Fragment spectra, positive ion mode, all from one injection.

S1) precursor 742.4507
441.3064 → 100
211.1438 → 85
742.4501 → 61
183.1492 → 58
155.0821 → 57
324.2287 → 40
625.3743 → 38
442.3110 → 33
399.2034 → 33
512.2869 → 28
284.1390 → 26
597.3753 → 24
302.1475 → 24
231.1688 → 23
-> Tentatively CCC(C)C(NC(=O)C(NC(=O)C1CCCN1C(=O)C(Cc1ccccc1)NC(=O)C1CCCN1C(=O)CN)C(C)CC)C(=O)NC(C(=O)O)C(C)C or a related isomer (C38H59N7O8, [M+H]+). Class: Polypeptides. RT = 4.8 min.
Peaks:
742.4501 C38H60N7O8+ (precursor)
597.3753 C32H49N6O5+
512.2869 C27H38N5O5+
441.3064 C22H41N4O5+
324.2287 C17H30N3O3+
284.1390 C16H18N3O2+
211.1438 C11H19N2O2+
183.1492 C10H19N2O+
155.0821 C7H11N2O2+
Chance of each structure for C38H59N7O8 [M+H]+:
CCC(C)C(NC(=O)C(NC(=O)C1CCCN1C(=O)C(Cc1ccccc1)NC(=O)C1CCCN1C(=O)CN)C(C)CC)C(=O)NC(C(=O)O)C(C)C, p=42%
CCC(C)C(NC(=O)C1CCCN1C(=O)C(Cc1ccccc1)NC(=O)C1CCCN1C(=O)CN)C(=O)NC(CC(C)C)C(=O)NC(C(=O)O)C(C)C, p=12%
other, p=46%

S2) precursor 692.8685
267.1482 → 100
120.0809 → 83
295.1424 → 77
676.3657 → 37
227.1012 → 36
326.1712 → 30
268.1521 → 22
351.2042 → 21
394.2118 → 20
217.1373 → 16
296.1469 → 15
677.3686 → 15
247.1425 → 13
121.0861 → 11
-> By mass alone: 120.0809 C8H10N+. Commonly read as 120.0809 (phenylalanine immonium), though other structures fit. Formula: undetermined. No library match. RT = 4.8 min

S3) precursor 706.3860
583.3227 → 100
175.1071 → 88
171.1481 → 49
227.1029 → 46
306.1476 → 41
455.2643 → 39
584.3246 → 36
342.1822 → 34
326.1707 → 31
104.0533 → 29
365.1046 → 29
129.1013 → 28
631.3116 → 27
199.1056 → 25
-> Formula: undetermined. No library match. RT = 4.9 min

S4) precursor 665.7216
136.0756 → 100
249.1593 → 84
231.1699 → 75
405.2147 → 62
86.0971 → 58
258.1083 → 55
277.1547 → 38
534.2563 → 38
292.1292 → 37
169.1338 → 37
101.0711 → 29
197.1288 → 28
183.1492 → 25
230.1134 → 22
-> By mass alone: 169.1338 C9H17N2O+, 136.0756 C8H10NO+, 101.0711 C4H9N2O+, 86.0971 C5H12N+. Commonly read as 136.0756 (tyrosine immonium), 86.0971 (leucine or isoleucine immonium), though other structures fit. Formula: undetermined. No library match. RT = 5.0 min

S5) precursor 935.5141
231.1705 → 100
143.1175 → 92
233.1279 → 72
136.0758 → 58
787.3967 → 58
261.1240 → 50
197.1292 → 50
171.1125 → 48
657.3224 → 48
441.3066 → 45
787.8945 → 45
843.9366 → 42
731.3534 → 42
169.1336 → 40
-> By mass alone: 169.1336 C9H17N2O+, 136.0758 C8H10NO+. Commonly read as 136.0758 (tyrosine immonium), though other structures fit. Formula: undetermined. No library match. RT = 5.2 min

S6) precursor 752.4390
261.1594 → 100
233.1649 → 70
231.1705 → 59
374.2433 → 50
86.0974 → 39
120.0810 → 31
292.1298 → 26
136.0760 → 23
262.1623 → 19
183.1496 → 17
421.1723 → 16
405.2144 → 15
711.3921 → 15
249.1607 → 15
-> By mass alone: 136.0760 C8H10NO+, 120.0810 C8H10N+. Commonly read as 136.0760 (tyrosine immonium), 120.0810 (phenylalanine immonium), though other structures fit. Formula: undetermined. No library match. RT = 5.3 min

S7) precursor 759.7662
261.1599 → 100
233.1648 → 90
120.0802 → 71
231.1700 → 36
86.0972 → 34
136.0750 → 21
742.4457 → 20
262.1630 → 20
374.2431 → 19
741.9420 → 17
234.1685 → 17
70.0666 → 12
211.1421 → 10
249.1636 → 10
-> By mass alone: 120.0802 C8H10N+, 86.0972 C5H12N+. Commonly read as 120.0802 (phenylalanine immonium), 86.0972 (leucine or isoleucine immonium), though other structures fit. Formula: undetermined. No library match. RT = 5.3 min

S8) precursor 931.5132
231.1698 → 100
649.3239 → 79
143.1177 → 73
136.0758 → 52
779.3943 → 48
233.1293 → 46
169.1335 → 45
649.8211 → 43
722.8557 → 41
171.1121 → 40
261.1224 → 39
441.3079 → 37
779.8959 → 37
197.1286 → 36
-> By mass alone: 136.0758 C8H10NO+. Commonly read as 136.0758 (tyrosine immonium), though other structures fit. Formula: undetermined. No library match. RT = 5.3 min

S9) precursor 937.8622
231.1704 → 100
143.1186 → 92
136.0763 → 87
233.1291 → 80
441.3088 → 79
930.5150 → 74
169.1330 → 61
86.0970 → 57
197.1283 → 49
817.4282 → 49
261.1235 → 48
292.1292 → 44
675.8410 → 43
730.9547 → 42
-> By mass alone: 143.1186 C7H15N2O+, 136.0763 C8H10NO+, 86.0970 C5H12N+. Commonly read as 136.0763 (tyrosine immonium), 86.0970 (leucine or isoleucine immonium), though other structures fit. Formula: undetermined. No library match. RT = 5.4 min

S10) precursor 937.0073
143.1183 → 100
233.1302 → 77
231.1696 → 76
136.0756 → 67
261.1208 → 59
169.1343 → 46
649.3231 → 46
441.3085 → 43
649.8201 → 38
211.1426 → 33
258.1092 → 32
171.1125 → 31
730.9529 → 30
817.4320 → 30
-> By mass alone: 169.1343 C9H17N2O+, 143.1183 C7H15N2O+, 136.0756 C8H10NO+. Commonly read as 136.0756 (tyrosine immonium), though other structures fit. Formula: undetermined. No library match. RT = 5.4 min

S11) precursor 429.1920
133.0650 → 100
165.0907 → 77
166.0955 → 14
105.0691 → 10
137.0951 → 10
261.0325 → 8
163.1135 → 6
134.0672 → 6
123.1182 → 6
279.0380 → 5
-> Best ion formula, uncertain: C24H29O7+. A better scan would help confirm this. RT = 5.5 min.
Peaks:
165.0907 C10H13O2+
133.0650 C9H9O+
105.0691 C8H9+

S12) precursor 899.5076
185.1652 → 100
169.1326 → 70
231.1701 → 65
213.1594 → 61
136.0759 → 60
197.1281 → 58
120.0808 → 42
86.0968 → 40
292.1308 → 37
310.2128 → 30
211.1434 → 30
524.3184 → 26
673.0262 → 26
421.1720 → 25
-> By mass alone: 136.0759 C8H10NO+, 120.0808 C8H10N+, 86.0968 C5H12N+. Commonly read as 136.0759 (tyrosine immonium), 120.0808 (phenylalanine immonium), 86.0968 (leucine or isoleucine immonium), though other structures fit. Formula: undetermined. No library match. RT = 5.5 min

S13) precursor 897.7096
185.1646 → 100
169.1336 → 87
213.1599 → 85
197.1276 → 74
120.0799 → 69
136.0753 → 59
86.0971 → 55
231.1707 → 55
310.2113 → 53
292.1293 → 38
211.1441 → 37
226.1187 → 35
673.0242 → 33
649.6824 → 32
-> By mass alone: 169.1336 C9H17N2O+, 86.0971 C5H12N+. Commonly read as 86.0971 (leucine or isoleucine immonium), though other structures fit. Formula: undetermined. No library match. RT = 5.5 min

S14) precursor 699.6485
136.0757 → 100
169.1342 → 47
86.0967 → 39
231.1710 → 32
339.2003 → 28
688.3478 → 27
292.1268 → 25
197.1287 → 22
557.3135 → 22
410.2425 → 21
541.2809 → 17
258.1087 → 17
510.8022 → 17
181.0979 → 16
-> By mass alone: 169.1342 C9H17N2O+, 136.0757 C8H10NO+, 86.0967 C5H12N+. Commonly read as 136.0757 (tyrosine immonium), 86.0967 (leucine or isoleucine immonium), though other structures fit. Formula: undetermined. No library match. RT = 5.5 min

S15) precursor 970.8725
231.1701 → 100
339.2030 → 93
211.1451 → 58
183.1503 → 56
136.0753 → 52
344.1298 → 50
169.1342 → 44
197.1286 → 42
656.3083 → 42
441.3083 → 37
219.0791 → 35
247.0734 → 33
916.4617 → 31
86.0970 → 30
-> By mass alone: 169.1342 C9H17N2O+, 86.0970 C5H12N+. Commonly read as 86.0970 (leucine or isoleucine immonium), though other structures fit. Formula: undetermined. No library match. RT = 5.6 min

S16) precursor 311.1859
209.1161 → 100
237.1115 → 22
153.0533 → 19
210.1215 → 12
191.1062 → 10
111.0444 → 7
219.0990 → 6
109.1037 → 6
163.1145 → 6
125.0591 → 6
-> Best ion formula, uncertain: C17H27O5+. The call may need more than this one scan. RT = 5.9 min

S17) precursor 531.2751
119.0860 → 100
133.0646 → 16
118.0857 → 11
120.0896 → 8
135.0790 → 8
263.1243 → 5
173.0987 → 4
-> By mass alone: 119.0860 C9H11+, 118.0857 C5H12NO2+. Formula: undetermined. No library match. RT = 6.3 min

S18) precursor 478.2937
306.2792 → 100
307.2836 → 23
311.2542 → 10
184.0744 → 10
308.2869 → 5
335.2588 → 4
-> Tentatively GP-NAE 18:2, CCCCCC=CCC=CCCCCCCCC(=O)NCCOP(=O)(O)OCC(O)CO or a related isomer (C23H44NO7P, [M+H]+). RT = 6.5 min.
Peaks:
335.2588 C21H35O3+
306.2792 C20H36NO+
184.0744 C5H15NO4P+
Chance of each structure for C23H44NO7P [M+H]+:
GP-NAE 18:2, CCCCCC=CCC=CCCCCCCCC(=O)NCCOP(=O)(O)OCC(O)CO, p=57%
other, p=43%

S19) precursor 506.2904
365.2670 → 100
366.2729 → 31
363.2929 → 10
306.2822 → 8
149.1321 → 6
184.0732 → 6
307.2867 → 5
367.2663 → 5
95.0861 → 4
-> Best ion formula, uncertain: C24H45NO8P+. A better scan would help confirm this. RT = 7.0 min

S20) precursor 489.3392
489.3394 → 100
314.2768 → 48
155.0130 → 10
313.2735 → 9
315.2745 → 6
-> Best ion formula, uncertain: C24H50NaO8+. This ion alone may not settle the call. RT = 7.1 min

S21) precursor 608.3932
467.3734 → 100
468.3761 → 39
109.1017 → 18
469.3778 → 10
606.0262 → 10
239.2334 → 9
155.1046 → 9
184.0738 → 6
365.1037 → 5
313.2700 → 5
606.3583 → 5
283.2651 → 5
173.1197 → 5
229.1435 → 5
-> The ion is C30H59NO9P+. A better scan would help confirm this. RT = 8.0 min.
Peaks:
467.3734 C28H51O5+
229.1435 C12H21O4+
184.0738 C5H15NO4P+
109.1017 C8H13+

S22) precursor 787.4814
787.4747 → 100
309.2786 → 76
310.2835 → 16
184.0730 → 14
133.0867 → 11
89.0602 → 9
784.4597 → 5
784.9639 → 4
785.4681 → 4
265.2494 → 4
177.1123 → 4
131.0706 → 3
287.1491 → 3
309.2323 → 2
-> By mass alone: 133.0867 C6H13O3+, 89.0602 C4H9O2+. Formula: undetermined. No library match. RT = 8.2 min

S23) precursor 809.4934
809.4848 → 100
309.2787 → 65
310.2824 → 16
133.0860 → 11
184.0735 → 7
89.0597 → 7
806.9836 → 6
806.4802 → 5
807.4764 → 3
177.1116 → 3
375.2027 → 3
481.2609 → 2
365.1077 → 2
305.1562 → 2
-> By mass alone: 133.0860 C6H13O3+, 89.0597 C4H9O2+. Commonly read as 133.0860 (polyethylene glycol unit), though other structures fit. Formula: undetermined. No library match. RT = 8.2 min

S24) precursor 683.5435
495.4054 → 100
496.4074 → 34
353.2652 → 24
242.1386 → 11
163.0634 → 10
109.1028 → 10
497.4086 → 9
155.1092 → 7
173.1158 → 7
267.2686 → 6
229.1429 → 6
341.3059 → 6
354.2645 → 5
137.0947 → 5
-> The ion is C38H76NaO8+. A better scan would help confirm this. RT = 8.5 min

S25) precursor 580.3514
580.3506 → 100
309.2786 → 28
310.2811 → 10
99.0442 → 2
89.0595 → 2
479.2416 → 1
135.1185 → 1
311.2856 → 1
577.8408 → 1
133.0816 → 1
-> By mass alone: 99.0442 C5H7O2+, 89.0595 C4H9O2+. Formula: undetermined. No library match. RT = 8.7 min

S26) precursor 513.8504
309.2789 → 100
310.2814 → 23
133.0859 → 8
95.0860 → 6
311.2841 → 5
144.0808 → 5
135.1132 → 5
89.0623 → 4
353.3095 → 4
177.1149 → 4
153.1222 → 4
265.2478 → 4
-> By mass alone: 144.0808 C10H10N+, 133.0859 C6H13O3+, 95.0860 C7H11+. Formula: undetermined. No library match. RT = 8.8 min

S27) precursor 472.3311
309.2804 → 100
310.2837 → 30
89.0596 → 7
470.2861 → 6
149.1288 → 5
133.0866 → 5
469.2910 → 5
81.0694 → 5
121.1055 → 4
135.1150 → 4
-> By mass alone: 149.1288 C6H17N2O2+, 89.0596 C4H9O2+. Formula: undetermined. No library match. RT = 8.8 min

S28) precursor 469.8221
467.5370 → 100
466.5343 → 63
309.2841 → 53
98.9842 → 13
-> Reads as inorganic or metal-containing ion. RT = 8.9 min

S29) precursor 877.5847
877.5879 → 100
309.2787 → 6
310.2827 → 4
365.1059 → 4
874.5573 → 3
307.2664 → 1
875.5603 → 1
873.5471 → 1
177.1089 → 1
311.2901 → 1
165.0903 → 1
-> Best ion formula, uncertain: C44H86NaO15+. This ion alone may not settle the call. RT = 8.9 min

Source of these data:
Source given for the study: food metagenome
MS platform: maXis
Study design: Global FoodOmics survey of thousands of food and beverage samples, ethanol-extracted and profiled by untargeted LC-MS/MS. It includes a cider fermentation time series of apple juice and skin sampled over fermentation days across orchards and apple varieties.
Extract: ethanol-water
Material: beverage
Method: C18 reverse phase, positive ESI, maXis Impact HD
Study: GFOP - Food - Plate1-26;28
Accession: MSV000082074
